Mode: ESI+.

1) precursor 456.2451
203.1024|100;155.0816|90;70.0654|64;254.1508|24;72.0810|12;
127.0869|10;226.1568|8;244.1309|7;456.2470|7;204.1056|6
Best ion formula, uncertain: C20H34N5O7+. Estimated probability 0.56. Observed at 45 s.
Peak formulas, by exact mass: 70.0654: C4H8N+; 72.0810: C4H10N+; 127.0869: C6H11N2O+; 155.0816: C7H11N2O2+; 203.1024: C8H15N2O4+; 254.1508: C14H22O4+•; 456.2470: C20H34N5O7+ (precursor)

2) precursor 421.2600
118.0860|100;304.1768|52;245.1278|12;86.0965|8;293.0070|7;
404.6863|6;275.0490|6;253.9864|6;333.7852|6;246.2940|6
Small ions: 118.0860 C5H12NO2+, 86.0965 C5H12N+. No confident formula. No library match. Observed at 46 s.

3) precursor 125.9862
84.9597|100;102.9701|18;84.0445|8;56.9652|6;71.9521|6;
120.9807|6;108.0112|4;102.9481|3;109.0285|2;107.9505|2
Probably not a sample metabolite as such: calcium adduct ion, CaC3H4NO2+. Estimated probability 0.65. Observed at 46 s.

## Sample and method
Source: Mus musculus
Mass spectrometer: Q Exactive
Run details: material: stool; method: C18 reverse phase, positive mode, Q Exactive; extract: methanol-water (1:1); time: necropsy; sleep: sleep deprivation; treatment: MV; strain: C57BL/6N; latitude and longitude as deposited: 42.06 N, 87.67 W
Title: ONR Primary - Stool
Repository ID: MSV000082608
